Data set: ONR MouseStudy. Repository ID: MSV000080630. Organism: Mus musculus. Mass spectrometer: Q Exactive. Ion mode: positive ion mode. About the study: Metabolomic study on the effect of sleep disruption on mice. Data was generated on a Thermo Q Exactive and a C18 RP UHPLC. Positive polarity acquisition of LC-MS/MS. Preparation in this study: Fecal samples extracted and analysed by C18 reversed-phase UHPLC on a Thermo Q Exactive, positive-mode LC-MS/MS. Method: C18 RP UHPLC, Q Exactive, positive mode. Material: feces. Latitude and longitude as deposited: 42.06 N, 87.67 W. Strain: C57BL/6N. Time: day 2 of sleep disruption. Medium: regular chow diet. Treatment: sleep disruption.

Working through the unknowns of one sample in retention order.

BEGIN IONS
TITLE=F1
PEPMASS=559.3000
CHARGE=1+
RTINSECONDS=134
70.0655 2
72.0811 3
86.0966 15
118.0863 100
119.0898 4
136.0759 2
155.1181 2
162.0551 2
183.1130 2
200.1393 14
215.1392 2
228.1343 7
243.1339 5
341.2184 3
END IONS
Fragments with one fitting formula: 118.0863 C5H12NO2+, 86.0966 C5H12N+.

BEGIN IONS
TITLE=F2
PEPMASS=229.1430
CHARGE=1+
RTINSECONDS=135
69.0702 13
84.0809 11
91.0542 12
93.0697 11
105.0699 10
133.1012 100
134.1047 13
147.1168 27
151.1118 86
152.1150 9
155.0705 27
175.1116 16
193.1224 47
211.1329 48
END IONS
Losses from the precursor: H2O to 211.1329, 2 H2O to 193.1224, 3 H2O to 175.1116. Fragments with one fitting formula: 93.0697 C7H9+, 84.0809 C5H10N+, 69.0702 C5H9+.

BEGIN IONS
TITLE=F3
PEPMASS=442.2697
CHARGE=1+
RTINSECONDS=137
70.0655 8 C4H8N+
72.0811 74 C4H10N+
73.0844 14
86.0965 7 C5H12N+
107.0491 19 C7H7O+
108.0525 8
205.1337 17 C12H17N2O+
206.1180 100 C12H16NO2+
206.1368 16
207.1210 92
208.1237 11
220.1335 8 C13H18NO2+
278.1927 9
426.2467 13
END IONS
C25H36N3O4+; most likely C25H35N3O4 as [M+H]+. No structure assigned.
Candidates for C25H35N3O4 [M+H]+, with the chance of each: 0.09 NCCCCN(CCCNC(=O)CCc1ccc(O)cc1)C(=O)CCc1ccc(O)cc1 (in silico) | 0.05 O=C(CCc1ccc(O)cc1)NCCCCNCCCNC(=O)CCc1ccc(O)cc1 (in silico) | 0.86 none of these

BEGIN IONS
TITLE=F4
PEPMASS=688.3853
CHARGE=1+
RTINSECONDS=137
72.0811 30 C4H10N+
84.0445 6 C4H6NO+
86.0966 100 C5H12N+
87.0998 5
101.0711 7 C4H9N2O+
131.1180 35 C6H15N2O+
159.1129 6 C7H15N2O2+
199.0714 9
208.0972 8 C11H14NO3+
225.1236 16 C11H17N2O3+
242.1499 40 C11H20N3O3+
258.1080 9
298.1389 11 C13H20N3O5+
371.1923 10
END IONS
C30H54N7O11+; most likely C30H53N7O11 as [M+H]+. No structure assigned.

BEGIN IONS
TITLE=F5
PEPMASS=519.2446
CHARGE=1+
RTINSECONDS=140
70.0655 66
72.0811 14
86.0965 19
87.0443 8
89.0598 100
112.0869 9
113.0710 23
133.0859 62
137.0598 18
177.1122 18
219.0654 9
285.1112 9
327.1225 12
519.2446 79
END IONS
Fragments with one fitting formula: 113.0710 C5H9N2O+, 89.0598 C4H9O2+, 87.0443 C4H7O2+, 86.0965 C5H12N+, 72.0811 C4H10N+, 70.0655 C4H8N+. Possible markers: 89.0598 (polyethylene glycol unit), 86.0965 (leucine or isoleucine immonium), 70.0655 (proline immonium). Ranked ion formulas (unconfirmed): C25H35N4O8+ (score 0.15, explains 97%).

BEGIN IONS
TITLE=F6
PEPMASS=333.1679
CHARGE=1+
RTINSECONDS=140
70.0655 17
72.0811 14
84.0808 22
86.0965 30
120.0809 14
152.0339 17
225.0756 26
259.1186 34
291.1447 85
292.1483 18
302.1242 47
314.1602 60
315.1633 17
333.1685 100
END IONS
Losses from the precursor: CH5N to 302.1242. Fragments with one fitting formula: 120.0809 C8H10N+, 86.0965 C5H12N+, 84.0808 C5H10N+, 72.0811 C4H10N+, 70.0655 C4H8N+. Possible markers: 120.0809 (phenylalanine immonium), 86.0965 (leucine or isoleucine immonium), 84.0808 (lysine or pipecolate immonium).

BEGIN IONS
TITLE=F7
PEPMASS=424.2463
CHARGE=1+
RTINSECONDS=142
70.0655 18 C4H8N+
72.0812 10 C4H10N+
84.0445 4 C4H6NO+
84.0808 7 C5H10N+
86.0965 30 C5H12N+
100.0757 29 C5H10NO+
116.0707 5 C5H10NO2+
118.0863 100 C5H12NO2+
120.0809 5 C8H10N+
128.0706 13 C6H10NO2+
231.1702 49 C11H23N2O3+
232.1736 6
259.1654 14 C12H23N2O4+
424.2480 5 precursor
END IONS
Ion formula probably C21H34N3O6+. This scan alone may not settle the call.

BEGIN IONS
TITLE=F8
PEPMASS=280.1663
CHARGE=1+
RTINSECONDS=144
72.0810 11 C4H10N+
84.0810 10 C5H10N+
86.0967 8 C5H12N+
120.0810 11 C8H10N+
121.1012 15 C9H13+
139.1117 8 C9H15O+
163.1117 9 C11H15O+
191.0823 10 C10H11N2O2+
217.0979 18 C12H13N2O2+
227.1274 10
235.1078 100 C12H15N2O3+
236.1109 15
245.1381 55
246.1420 8
END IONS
Ion formula probably C14H22N3O3+.

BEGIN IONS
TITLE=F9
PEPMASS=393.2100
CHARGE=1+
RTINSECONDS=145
70.0655 16 C4H8N+
72.0810 11 C4H10N+
84.0810 15 C5H10N+
86.0966 37 C5H12N+
110.0717 9 C5H8N3+
120.0808 100 C8H10N+
130.0653 20 C9H8N+
130.0861 9 C6H12NO2+
149.0232 9 C8H5O3+
175.0869 19 C10H11N2O+
217.0974 20 C12H13N2O2+
234.1238 70 C12H16N3O2+
235.1286 9
262.1189 13 C13H16N3O3+
END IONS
[M+H]+ of C19H28N4O5; a weak lead is Asn-Phe-Leu, CC(C)CC(NC(=O)C(Cc1ccccc1)NC(=O)C(N)CC(N)=O)C(=O)O or something close to it.
Candidates for C19H28N4O5 [M+H]+, with the chance of each: 0.32 Asn-Phe-Leu, CC(C)CC(NC(=O)C(Cc1ccccc1)NC(=O)C(N)CC(N)=O)C(=O)O | 0.09 Asn-Phe-Ile, CCC(C)C(NC(=O)C(Cc1ccccc1)NC(=O)C(N)CC(N)=O)C(=O)O | 0.59 none of these

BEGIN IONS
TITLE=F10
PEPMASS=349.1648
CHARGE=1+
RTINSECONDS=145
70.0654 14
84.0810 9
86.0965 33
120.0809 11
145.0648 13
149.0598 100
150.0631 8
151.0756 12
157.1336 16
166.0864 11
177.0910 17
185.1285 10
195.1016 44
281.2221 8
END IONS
Fragments with one fitting formula: 120.0809 C8H10N+, 86.0965 C5H12N+, 84.0810 C5H10N+, 70.0654 C4H8N+. Possible markers: 86.0965 (leucine or isoleucine immonium).

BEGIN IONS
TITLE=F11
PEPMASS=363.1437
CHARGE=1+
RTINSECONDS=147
70.0655 7
72.0810 3
84.0810 4
86.0965 9
120.0807 4
149.0599 100 C9H9O2+
150.0634 9
163.0755 4 C10H11O2+
191.0703 22 C11H11O3+
192.0739 3
209.0809 54 C11H13O4+
210.0841 6
285.1115 4 C17H17O4+
327.1217 11 C19H19O5+
END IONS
C19H23O7+; most likely C19H22O7 as [M+H]+. No structure assigned.

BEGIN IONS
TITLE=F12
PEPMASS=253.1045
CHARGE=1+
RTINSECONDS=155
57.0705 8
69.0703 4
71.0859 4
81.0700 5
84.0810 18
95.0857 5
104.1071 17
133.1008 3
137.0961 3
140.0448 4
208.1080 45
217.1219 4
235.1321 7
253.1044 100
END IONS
Fragments with one fitting formula: 140.0448 C5H6N3O2+, 104.1071 C5H14NO+, 95.0857 C7H11+, 84.0810 C5H10N+, 81.0700 C6H9+, 71.0859 C5H11+, 69.0703 C5H9+, 57.0705 C4H9+. Possible markers: 104.1071 (choline), 84.0810 (lysine or pipecolate immonium).

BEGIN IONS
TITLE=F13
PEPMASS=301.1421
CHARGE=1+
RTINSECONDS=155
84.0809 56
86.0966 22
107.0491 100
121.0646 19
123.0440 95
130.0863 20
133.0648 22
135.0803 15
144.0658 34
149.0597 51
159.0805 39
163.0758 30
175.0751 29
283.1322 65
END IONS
Losses from the precursor: H2O to 283.1322. Fragments with one fitting formula: 86.0966 C5H12N+, 84.0809 C5H10N+. Possible markers: 86.0966 (leucine or isoleucine immonium), 84.0809 (lysine or pipecolate immonium).

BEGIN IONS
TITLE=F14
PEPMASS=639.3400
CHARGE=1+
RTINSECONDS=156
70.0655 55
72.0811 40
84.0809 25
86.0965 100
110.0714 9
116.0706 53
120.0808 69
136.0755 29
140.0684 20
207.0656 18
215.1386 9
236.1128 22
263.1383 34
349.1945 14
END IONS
Fragments with one fitting formula: 120.0808 C8H10N+, 116.0706 C5H10NO2+, 86.0965 C5H12N+, 84.0809 C5H10N+, 72.0811 C4H10N+, 70.0655 C4H8N+. Possible markers: 120.0808 (phenylalanine immonium), 86.0965 (leucine or isoleucine immonium), 84.0809 (lysine or pipecolate immonium).

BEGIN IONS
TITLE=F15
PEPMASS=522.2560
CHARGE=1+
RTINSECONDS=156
70.0654 16 C4H8N+
72.0811 16 C4H10N+
84.0446 4 C4H6NO+
84.0810 8 C5H10N+
86.0966 33 C5H12N+
110.0713 5 C5H8N3+
116.0707 13 C5H10NO2+
118.0862 22 C5H12NO2+
120.0808 21 C8H10N+
136.0757 13 C8H10NO+
231.1709 16 C11H23N2O3+
259.1648 6 C12H23N2O4+
263.1385 6 C14H19N2O3+
522.2569 100 precursor
END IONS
C24H36N5O8+; most likely C24H35N5O8 as [M+H]+. No structure assigned. This scan alone may not settle the call.
Candidates for C24H35N5O8 [M+H]+, with the chance of each: 0.11 CC(C)CC(NC(=O)C(N)CCC(N)=O)C(=O)NC(CC(=O)O)C(=O)NC(Cc1ccccc1)C(=O)O (in silico) | 0.03 CCC(C)C(NC(=O)C(N)CCC(N)=O)C(=O)NC(CC(=O)O)C(=O)NC(Cc1ccccc1)C(=O)O (in silico) | 0.86 none of these

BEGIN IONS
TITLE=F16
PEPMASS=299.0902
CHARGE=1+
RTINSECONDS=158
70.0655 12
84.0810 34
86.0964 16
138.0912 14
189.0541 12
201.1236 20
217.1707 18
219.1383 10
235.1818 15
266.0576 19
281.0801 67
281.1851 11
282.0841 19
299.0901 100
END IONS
Losses from the precursor: H2O to 281.0801. Fragments with one fitting formula: 86.0964 C5H12N+, 84.0810 C5H10N+, 70.0655 C4H8N+. Possible markers: 86.0964 (leucine or isoleucine immonium), 84.0810 (lysine or pipecolate immonium), 70.0655 (proline immonium).

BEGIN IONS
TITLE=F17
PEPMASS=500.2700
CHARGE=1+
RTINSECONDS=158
70.0655 86 C4H8N+
72.0811 49 C4H10N+
84.0809 52 C5H10N+
86.0965 100 C5H12N+
110.0715 47 C5H8N3+
116.0707 24 C5H10NO2+
120.0809 49 C8H10N+
136.0756 23 C8H10NO+
140.0685 57 C5H8N4O+•
206.1176 51 C12H16NO2+
222.1127 52 C12H16NO3+
318.2174 21 C18H28N3O2+
334.2131 38 C18H28N3O3+
386.1720 32 C20H24N3O5+
END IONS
Ion formula probably C22H38N5O8+. The call may need more than this one scan.

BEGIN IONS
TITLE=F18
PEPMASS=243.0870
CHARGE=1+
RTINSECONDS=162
56.9652 1
84.0812 6
107.0493 1 C7H7O+
109.1009 1
110.0712 2
133.1012 1
172.0867 15 C10H10N3+
173.0907 1
190.0976 1
197.0119 4
198.0654 1 C11H8N3O+
200.0813 3 C11H10N3O+
216.0771 13 C11H10N3O2+
243.0875 100 precursor
END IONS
[M+H]+ of C12H10N4O2, probably lumichrome, Cc1cc2nc3[nH]c(=O)[nH]c(=O)c3nc2cc1C. Class: Pteridines and derivatives.
Candidates for C12H10N4O2 [M+H]+, with the chance of each: 0.73 lumichrome, Cc1cc2nc3[nH]c(=O)[nH]c(=O)c3nc2cc1C | 0.05 8,9-dimethyl-1H-pyrimido[5,4-c]cinnoline-2,4-dione, Cc1cc2nnc3c(=O)[nH]c(=O)[nH]c3c2cc1C | 0.22 none of these

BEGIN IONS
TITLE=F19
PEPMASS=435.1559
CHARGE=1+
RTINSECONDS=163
70.0655 20 C4H8N+
72.0810 12 C4H10N+
81.0702 6 C6H9+
84.0808 12 C5H10N+
86.0966 28 C5H12N+
88.0393 15 C3H6NO2+
107.0858 4 C8H11+
116.0706 8 C5H10NO2+
120.0808 15 C8H10N+
126.0218 5 C2H8NO3S+
129.1023 3 C6H13N2O+
130.0866 3 C6H12NO2+
305.0927 11 C13H18N2NaO3S+
435.1562 100 precursor
END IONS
C19H28N2NaO6S+; most likely C19H28N2O6S as [M+Na]+. No structure assigned. This scan alone may not settle the call.
Candidates for C19H28N2O6S [M+Na]+, with the chance of each: 0.13 CC(C)(CO)C(O)C(=O)NCCC(=O)NCCSC(=O)C(O)c1ccccc1 (in silico) | 0.04 CC(C)(CO)C(O)C(=O)NCCC(=O)NCCSC(=O)Cc1ccc(O)cc1 (in silico) | 0.83 none of these

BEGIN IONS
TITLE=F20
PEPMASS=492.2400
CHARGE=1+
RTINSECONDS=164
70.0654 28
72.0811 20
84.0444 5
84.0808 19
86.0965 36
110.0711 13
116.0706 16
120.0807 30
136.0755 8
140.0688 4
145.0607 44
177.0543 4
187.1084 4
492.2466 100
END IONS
Fragments with one fitting formula: 120.0807 C8H10N+, 116.0706 C5H10NO2+, 86.0965 C5H12N+, 84.0808 C5H10N+, 84.0444 C4H6NO+, 72.0811 C4H10N+, 70.0654 C4H8N+. Possible markers: 120.0807 (phenylalanine immonium), 86.0965 (leucine or isoleucine immonium), 84.0808 (lysine or pipecolate immonium).

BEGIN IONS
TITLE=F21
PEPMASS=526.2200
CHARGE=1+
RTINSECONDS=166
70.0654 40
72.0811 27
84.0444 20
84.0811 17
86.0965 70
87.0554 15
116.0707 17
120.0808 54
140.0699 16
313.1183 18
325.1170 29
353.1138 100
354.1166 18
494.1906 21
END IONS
Fragments with one fitting formula: 120.0808 C8H10N+, 116.0707 C5H10NO2+, 87.0554 C3H7N2O+, 86.0965 C5H12N+, 84.0811 C5H10N+, 84.0444 C4H6NO+, 72.0811 C4H10N+, 70.0654 C4H8N+. Possible markers: 120.0808 (phenylalanine immonium), 86.0965 (leucine or isoleucine immonium), 84.0811 (lysine or pipecolate immonium).

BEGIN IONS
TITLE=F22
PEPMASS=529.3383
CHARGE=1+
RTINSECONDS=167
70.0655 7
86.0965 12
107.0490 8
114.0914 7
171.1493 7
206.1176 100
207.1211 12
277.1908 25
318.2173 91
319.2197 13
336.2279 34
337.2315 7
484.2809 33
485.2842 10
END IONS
Losses from the precursor: C2H7N to 484.2809. Fragments with one fitting formula: 86.0965 C5H12N+, 70.0655 C4H8N+.

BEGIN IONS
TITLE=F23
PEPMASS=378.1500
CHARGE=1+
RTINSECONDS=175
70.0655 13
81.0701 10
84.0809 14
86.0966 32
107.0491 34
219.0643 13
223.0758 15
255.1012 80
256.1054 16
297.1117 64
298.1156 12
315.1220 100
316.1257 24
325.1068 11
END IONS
Fragments with one fitting formula: 86.0966 C5H12N+, 84.0809 C5H10N+, 81.0701 C6H9+, 70.0655 C4H8N+. Possible markers: 86.0966 (leucine or isoleucine immonium).

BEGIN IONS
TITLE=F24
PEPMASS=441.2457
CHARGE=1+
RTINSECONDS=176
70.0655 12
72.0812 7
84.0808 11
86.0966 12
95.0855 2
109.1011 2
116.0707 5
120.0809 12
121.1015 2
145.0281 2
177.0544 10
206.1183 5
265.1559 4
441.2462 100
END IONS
Fragments with one fitting formula: 121.1015 C9H13+, 120.0809 C8H10N+, 116.0707 C5H10NO2+, 109.1011 C8H13+, 95.0855 C7H11+, 86.0966 C5H12N+, 84.0808 C5H10N+, 72.0812 C4H10N+, 70.0655 C4H8N+. Possible markers: 120.0809 (phenylalanine immonium), 86.0966 (leucine or isoleucine immonium), 84.0808 (lysine or pipecolate immonium).

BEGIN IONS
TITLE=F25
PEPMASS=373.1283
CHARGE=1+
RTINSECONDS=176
84.0809 6
86.0964 9
126.0219 17
137.0597 100 C8H9O2+
138.0635 7
191.0705 10 C11H11O3+
203.0701 7 C12H11O3+
219.0654 44 C12H11O4+
220.0686 7
327.1226 44 C19H19O5+
328.1251 10
337.1068 10 C20H17O5+
355.1177 36 C20H19O6+
356.1215 9
END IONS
C20H21O7+; most likely C20H20O7 as [M+H]+. No structure assigned.

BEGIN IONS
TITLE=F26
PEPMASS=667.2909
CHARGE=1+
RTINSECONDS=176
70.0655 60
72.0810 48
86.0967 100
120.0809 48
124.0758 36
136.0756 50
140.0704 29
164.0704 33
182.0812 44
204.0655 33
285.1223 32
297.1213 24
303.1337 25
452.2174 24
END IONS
Fragments with one fitting formula: 120.0809 C8H10N+, 86.0967 C5H12N+, 72.0810 C4H10N+, 70.0655 C4H8N+. Possible markers: 120.0809 (phenylalanine immonium), 86.0967 (leucine or isoleucine immonium), 70.0655 (proline immonium). Ranked ion formulas (unconfirmed): C28H47N2O16+ (score 0.15, explains 97%).

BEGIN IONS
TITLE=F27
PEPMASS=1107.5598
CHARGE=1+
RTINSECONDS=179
85.0286 75 C4H5O2+
95.0857 32 C7H11+
97.0285 60 C5H5O2+
109.1013 30 C8H13+
127.0390 39 C6H7O3+
135.1170 30 C10H15+
141.0183 87 C6H5O4+
145.0495 56 C6H9O4+
149.1325 32 C11H17+
163.0603 38 C6H11O5+
201.1637 31 C15H21+
421.3469 93 C30H45O+
439.3569 100 C30H47O2+
457.3674 29 C30H49O3+
END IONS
[M+H]+ of C53H86O24; a weak lead is CC1(C)CC2C3=CCC4C5(C)CCC(OC6OC(C(=O)O)C(O)C(O)C6OC6OC(CO)C(O)C(O)C6OC6OC(CO)C(O)C(O)C6O)C(C)(CO)C5CCC4(C)C3(C)CCC2(C)C(OC2OCC(O)C(O)C2O)C1O or something close to it.
Candidates for C53H86O24 [M+H]+, with the chance of each: 0.30 Soyasaponin A2, CC1(C)CC2C3=CCC4C5(C)CCC(OC6OC(C(=O)O)C(O)C(O)C6OC6OC(CO)C(O)C(O)C6O)C(C)(CO)C5CCC4(C)C3(C)CCC2(C)C(OC2OCC(O)C(OC3OC(CO)C(O)C(O)C3O)C2O)C1O | 0.12 CC1(C)CC2C3=CCC4C5(C)CCC(OC6OC(C(=O)O)C(O)C(O)C6OC6OC(CO)C(O)C(O)C6O)C(C)(CO)C5CCC4(C)C3(C)CCC2(C)C(OC2OCC(O)C(O)C2OC2OC(CO)C(O)C(O)C2O)C1O | 0.06 CC1(C)CC2C3=CCC4C5(C)CCC(OC6OC(C(=O)O)C(O)C(O)C6OC6OC(CO)C(O)C(O)C6OC6OC(CO)C(O)C(O)C6O)C(C)(CO)C5CCC4(C)C3(C)CCC2(C)C(OC2OCC(O)C(O)C2O)C1O | 0.06 CC1(C)CC(O)C2(CO)C(O)CC3(C)C(=CCC4C5(C)CCC(OC6OC(C(=O)O)C(O)C(OC7OCC(O)C(O)C7OC7OC(CO)C(O)C(O)C7O)C6OC6OC(CO)C(O)C(O)C6O)C(C)(C)C5CCC43C)C2C1 | 0.46 none of these

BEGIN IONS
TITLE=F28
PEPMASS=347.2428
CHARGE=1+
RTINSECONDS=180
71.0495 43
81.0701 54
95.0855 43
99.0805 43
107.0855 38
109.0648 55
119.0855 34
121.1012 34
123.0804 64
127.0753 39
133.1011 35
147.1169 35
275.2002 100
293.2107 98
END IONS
Losses from the precursor: 3 H2O to 293.2107. Ranked ion formulas (unconfirmed): C18H35O6+ (score 0.70, explains 96%). If right, neutral C18H34O6, [M+H]+. Under C18H35O6+: main product ions: 293.2107 C18H29O3+, 275.2002 C18H27O2+, 147.1169 C11H15+, 133.1011 C10H13+, 127.0753 C7H11O2+, 123.0804 C8H11O+, 121.1012 C9H13+, 119.0855 C9H11+, 109.0648 C7H9O+, 107.0855 C8H11+, 99.0805 C6H11O+, 95.0855 C7H11+, 81.0701 C6H9+, 71.0495 C4H7O+.

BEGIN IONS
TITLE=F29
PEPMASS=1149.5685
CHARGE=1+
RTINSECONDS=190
69.0338 20 C4H5O+
85.0286 55 C4H5O2+
97.0285 88 C5H5O2+
109.0285 52 C6H5O2+
109.1011 14 C8H13+
127.0390 76 C6H7O3+
141.0183 41 C6H5O4+
145.0496 100 C6H9O4+
163.0603 13 C6H11O5+
187.0603 21 C8H11O5+
189.1640 11 C14H21+
205.0708 96 C8H13O6+
421.3460 29 C30H45O+
439.3566 30 C30H47O2+
END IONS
[M+H]+ of C55H88O25; a weak lead is CC(=O)OC1CC(C)(C)CC2C3=CCC4C5(C)CCC(OC6OC(C(=O)O)C(O)C(OC7OCC(O)C(O)C7OC7OC(CO)C(O)C(O)C7O)C6OC6OC(CO)C(O)C(O)C6O)C(C)(C)C5CCC4(C)C3(C)CC(O)C12CO or something close to it.
